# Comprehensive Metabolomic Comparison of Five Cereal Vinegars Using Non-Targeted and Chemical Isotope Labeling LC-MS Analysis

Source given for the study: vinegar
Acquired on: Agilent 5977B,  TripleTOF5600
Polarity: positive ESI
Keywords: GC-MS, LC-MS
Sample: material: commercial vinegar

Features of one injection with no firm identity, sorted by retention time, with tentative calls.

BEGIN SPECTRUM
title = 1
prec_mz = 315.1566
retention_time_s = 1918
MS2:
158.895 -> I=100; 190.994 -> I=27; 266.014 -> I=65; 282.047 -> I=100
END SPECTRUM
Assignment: Ion formula C17H24NaO4+; adduct and structure open. This ion alone may not settle the call.

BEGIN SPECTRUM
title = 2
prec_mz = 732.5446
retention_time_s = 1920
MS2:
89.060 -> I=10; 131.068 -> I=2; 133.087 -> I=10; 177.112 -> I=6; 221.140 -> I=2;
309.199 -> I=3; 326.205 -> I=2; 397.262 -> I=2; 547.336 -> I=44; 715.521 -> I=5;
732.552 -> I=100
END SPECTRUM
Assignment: Ion C36H78NO13+, likely [M+NH4]+ of C36H74O13; structure open. Estimated probability 0.85.
Peaks: 89.060 = C4H9O2+; 133.087 = C6H13O3+; 177.112 = C8H17O4+; 221.140 = C10H21O5+; 547.336 = C24H51O13+; 715.521 = C36H75O13+; 732.552 = C36H78NO13+ precursor
Chance of each structure for C36H74O13 [M+NH4]+: CCCCCCCCCCCCOCCOCCOCCOCCOCCOCCOCCOCCOCCOCCOCCOCCO (0.35); CCCCCCCCCCC(C)OCCOCCOCCOCCOCCOCCOCCOCCOCCOCCOCCOCCO (in silico) (0.04); none of these (0.61)

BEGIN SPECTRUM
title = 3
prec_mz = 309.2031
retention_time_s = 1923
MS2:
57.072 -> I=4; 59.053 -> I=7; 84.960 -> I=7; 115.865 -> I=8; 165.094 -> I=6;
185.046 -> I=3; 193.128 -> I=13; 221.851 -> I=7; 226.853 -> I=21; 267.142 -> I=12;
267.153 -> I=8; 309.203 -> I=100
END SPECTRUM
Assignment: Ion formula C16H30NaO4+; adduct and structure open. This ion alone may not settle the call.

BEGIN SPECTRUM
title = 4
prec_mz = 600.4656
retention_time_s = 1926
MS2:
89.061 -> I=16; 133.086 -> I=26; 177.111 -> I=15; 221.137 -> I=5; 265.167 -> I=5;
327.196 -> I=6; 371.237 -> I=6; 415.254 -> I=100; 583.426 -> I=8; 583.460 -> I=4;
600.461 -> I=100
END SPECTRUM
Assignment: Small ions: 89.061 C4H9O2+. Often a marker: 89.061 (polyethylene glycol unit); isomers are possible. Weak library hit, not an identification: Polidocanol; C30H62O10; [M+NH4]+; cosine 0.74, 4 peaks.

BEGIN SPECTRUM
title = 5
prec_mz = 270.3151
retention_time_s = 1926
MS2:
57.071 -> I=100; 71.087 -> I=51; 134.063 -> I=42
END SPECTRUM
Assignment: Ion formula C18H40N+; adduct and structure open. A better scan would help confirm this.

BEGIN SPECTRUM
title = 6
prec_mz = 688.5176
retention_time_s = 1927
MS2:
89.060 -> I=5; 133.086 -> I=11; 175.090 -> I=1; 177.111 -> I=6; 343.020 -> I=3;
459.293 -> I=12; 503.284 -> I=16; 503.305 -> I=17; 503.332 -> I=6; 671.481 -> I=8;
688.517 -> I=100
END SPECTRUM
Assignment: Tentative composition C34H74NO12+.

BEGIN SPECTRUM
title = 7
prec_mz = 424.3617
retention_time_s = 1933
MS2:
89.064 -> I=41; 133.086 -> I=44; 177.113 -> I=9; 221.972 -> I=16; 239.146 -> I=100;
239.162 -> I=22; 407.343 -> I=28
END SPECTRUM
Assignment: Tentative composition C22H50NO6+. This spectrum alone may not be enough to confirm it. Some main peaks are unassigned, so the spectrum may be mixed.

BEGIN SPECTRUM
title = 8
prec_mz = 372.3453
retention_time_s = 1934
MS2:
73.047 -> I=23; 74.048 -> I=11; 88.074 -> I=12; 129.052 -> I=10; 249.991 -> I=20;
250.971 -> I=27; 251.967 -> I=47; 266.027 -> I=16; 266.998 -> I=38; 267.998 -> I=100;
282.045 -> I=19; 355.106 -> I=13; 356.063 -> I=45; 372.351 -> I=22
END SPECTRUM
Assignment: Tentative composition C22H46NO3+. This spectrum alone may not be enough to confirm it. Some main peaks are unassigned, so the spectrum may be mixed.

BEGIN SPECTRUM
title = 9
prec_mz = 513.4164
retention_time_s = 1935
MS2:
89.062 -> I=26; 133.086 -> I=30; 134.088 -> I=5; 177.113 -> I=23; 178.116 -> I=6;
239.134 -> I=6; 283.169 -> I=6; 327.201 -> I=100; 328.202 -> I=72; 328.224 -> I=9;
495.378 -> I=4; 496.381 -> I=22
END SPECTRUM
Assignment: Ion C26H58NO8+, likely [M+NH4]+ of C26H54O8; structure open. What was isolated is the M+1 isotope of that ion. Estimated probability 0.84.

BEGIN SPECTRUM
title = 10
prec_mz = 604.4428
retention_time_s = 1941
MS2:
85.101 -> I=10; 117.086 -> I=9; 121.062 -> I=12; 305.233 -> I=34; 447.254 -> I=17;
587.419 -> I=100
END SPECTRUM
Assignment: Precursor loses NH3 to 587.419. Small ions: 85.101 C6H13+. Candidate ion formulas, none certain: C38H58N3O3+ (score 0.23, explains 85%).

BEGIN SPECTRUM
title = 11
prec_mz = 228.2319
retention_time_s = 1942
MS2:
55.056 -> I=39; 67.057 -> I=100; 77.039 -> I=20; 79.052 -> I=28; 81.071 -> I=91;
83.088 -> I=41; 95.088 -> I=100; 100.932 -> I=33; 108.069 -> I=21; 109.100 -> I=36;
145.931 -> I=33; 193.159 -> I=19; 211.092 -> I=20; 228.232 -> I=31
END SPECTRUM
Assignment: Tentative composition C14H30NO+. Some main peaks are unassigned, so the spectrum may be mixed.

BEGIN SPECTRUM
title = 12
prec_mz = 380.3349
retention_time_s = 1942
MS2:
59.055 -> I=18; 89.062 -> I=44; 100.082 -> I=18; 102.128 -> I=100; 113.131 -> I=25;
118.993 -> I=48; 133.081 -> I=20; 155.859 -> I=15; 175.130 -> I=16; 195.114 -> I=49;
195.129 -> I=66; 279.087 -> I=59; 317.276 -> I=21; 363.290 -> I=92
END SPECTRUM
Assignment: Small ions: 102.128 C6H16N+.

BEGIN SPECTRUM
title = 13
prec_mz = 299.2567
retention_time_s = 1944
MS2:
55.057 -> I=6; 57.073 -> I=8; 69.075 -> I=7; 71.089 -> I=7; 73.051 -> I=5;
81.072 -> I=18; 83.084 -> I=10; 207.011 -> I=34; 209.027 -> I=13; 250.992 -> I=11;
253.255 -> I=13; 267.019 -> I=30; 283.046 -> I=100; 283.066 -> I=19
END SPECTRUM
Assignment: Ion C18H35O3+, likely [M+H]+ of C18H34O3; structure open. Some main peaks are unassigned, so the spectrum may be mixed.

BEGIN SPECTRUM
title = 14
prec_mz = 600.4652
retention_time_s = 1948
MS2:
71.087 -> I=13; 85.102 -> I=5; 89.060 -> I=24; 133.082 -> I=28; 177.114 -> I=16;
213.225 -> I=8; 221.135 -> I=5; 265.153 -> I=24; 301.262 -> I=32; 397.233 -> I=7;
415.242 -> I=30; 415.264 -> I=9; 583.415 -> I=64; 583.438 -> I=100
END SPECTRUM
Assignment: Ion formula C30H66NO10+; adduct and structure open.

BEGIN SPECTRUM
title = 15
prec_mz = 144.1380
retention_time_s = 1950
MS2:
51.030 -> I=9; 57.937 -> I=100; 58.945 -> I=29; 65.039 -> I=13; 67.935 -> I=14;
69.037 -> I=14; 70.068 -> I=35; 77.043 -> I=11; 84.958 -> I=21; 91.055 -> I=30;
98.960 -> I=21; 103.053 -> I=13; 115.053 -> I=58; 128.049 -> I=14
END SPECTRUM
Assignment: Tentative composition C8H18NO+. Some main peaks are unassigned, so the spectrum may be mixed.

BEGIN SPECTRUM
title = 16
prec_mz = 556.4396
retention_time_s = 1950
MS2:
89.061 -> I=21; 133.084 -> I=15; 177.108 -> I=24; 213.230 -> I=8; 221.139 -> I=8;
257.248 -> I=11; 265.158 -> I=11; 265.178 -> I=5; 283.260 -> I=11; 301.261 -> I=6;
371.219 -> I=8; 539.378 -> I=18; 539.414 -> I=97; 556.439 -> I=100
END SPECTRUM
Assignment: Tentative composition C28H62NO9+. This spectrum alone may not be enough to confirm it. Estimated probability 0.81.
Peaks: 221.139 = C10H21O5+; 257.248 = C16H33O2+; 265.178 = C16H25O3+; 539.414 = C28H59O9+; 556.439 = C28H62NO9+ precursor
Chance of each structure for C28H58O9 [M+NH4]+: Octaethylene glycol monododecyl ether, CCCCCCCCCCCCOCCOCCOCCOCCOCCOCCOCCOCCO (0.51); CCCCCCCCCCOCCOCCOCCOCCOCCOCCOCCOCCOCC (0.03); none of these (0.46)

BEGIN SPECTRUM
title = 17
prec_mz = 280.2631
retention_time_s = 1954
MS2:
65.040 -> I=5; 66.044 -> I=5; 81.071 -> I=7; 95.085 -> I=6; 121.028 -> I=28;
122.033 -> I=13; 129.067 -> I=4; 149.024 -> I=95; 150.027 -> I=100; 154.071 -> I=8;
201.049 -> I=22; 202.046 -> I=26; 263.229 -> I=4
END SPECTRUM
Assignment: Small ions: 95.085 C7H11+, 81.071 C6H9+.

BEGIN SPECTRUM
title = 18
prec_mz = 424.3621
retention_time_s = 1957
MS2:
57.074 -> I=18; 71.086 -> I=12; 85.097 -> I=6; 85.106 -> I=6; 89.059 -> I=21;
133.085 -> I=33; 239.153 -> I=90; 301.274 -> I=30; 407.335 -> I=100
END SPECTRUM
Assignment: [M+NH4]+ of C22H46O6; probably Laureth-5, CCCCCCCCCCCCOCCOCCOCCOCCOCCO or a near isomer. Estimated probability 0.75.
Peaks: 71.086 = C5H11+; 407.335 = C22H47O6+
Chance of each structure for C22H46O6 [M+NH4]+: Laureth-5, CCCCCCCCCCCCOCCOCCOCCOCCOCCO (0.75); CCCCCCCCCCC(C)OCCOCCOCCOCCOCCO (0.04); none of these (0.21)

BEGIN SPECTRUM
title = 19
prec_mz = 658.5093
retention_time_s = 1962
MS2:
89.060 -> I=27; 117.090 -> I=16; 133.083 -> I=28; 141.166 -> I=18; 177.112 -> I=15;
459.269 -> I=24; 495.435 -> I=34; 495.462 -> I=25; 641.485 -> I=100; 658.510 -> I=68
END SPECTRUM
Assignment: Tentative composition C33H72NO11+. Estimated probability 0.53.
Peaks: 89.060 = C4H9O2+; 117.090 = C6H13O2+; 177.112 = C8H17O4+; 641.485 = C33H69O11+; 658.510 = C33H72NO11+ precursor

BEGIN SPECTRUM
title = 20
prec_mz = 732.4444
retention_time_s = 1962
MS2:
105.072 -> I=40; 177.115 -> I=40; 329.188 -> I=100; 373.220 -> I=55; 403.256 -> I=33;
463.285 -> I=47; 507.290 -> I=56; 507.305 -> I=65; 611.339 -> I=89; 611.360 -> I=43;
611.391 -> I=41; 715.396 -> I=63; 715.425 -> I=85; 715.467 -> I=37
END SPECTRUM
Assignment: No confident match or formula.

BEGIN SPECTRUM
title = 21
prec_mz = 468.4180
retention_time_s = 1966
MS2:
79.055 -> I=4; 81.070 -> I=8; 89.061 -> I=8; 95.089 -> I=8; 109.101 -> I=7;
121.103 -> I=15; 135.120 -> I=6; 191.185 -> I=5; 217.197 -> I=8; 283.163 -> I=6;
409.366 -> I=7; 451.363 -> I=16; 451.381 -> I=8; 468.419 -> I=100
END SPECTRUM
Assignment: Small ions: 109.101 C8H13+, 89.061 C4H9O2+, 81.070 C6H9+, 79.055 C6H7+. Often a marker: 89.061 (polyethylene glycol unit); isomers are possible.

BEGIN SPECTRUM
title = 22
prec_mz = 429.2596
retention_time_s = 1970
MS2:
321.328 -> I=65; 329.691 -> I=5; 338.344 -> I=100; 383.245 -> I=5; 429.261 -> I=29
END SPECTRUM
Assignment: Tentative composition C24H38NaO5+. A better scan would help confirm this.

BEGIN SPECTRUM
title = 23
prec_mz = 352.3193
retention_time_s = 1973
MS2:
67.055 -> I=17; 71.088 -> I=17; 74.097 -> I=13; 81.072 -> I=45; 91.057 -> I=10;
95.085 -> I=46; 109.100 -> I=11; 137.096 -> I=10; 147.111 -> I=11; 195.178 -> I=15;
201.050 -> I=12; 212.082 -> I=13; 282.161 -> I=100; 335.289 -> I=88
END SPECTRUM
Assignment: Tentative composition C22H42NO2+.

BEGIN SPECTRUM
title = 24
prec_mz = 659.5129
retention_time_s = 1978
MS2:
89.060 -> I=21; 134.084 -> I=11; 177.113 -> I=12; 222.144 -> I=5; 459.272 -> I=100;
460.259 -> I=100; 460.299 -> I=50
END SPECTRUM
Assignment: Tentative composition C33H72NO11+. What was isolated is the M+1 isotope of that ion.

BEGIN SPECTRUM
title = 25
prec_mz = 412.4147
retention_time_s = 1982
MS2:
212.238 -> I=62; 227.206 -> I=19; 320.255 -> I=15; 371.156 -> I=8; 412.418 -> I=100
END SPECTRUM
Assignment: Tentative composition C26H54NO2+. Estimated probability 0.89.
Peaks: 212.238 = C14H30N+; 412.418 = C26H54NO2+ precursor

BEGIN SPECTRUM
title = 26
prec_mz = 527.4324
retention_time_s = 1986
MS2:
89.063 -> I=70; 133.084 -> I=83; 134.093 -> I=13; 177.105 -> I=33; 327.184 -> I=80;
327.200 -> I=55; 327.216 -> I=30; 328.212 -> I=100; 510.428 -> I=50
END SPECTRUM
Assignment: Ion formula C27H60NO8+; adduct and structure open. What was isolated is the M+1 isotope of that ion.

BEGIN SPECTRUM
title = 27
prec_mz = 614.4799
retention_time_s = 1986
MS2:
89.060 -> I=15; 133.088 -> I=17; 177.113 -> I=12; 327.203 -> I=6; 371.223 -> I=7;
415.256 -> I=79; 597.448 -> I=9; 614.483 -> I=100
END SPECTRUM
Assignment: Tentative composition C31H68NO10+. Estimated probability 0.87.
Peaks: 89.060 = C4H9O2+; 177.113 = C8H17O4+; 327.203 = C14H31O8+; 415.256 = C18H39O10+; 614.483 = C31H68NO10+ precursor

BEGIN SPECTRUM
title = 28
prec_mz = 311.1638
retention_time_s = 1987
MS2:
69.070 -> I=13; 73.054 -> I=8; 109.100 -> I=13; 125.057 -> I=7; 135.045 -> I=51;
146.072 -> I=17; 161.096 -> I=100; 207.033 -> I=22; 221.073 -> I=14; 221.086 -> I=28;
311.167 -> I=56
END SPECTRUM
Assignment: [M+H]+ of C20H22O3; best candidate, uncertain: Avobenzone, COc1ccc(C(=O)CC(=O)c2ccc(C(C)(C)C)cc2)cc1. Estimated probability 0.64.
Peaks: 69.070 = C5H9+; 135.045 = C8H7O2+; 146.072 = C10H10O+•; 161.096 = C11H13O+; 311.167 = C20H23O3+ precursor
Chance of each structure for C20H22O3 [M+H]+: Avobenzone, COc1ccc(C(=O)CC(=O)c2ccc(C(C)(C)C)cc2)cc1 (0.64); none of these (0.36)

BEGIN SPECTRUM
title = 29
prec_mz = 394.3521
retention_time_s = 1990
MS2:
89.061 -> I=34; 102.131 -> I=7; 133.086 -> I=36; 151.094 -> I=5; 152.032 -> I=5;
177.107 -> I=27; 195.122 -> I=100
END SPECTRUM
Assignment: Tentative composition C21H48NO5+. This spectrum alone may not be enough to confirm it. Estimated probability 0.59.
Peaks: 195.122 = C8H19O5+
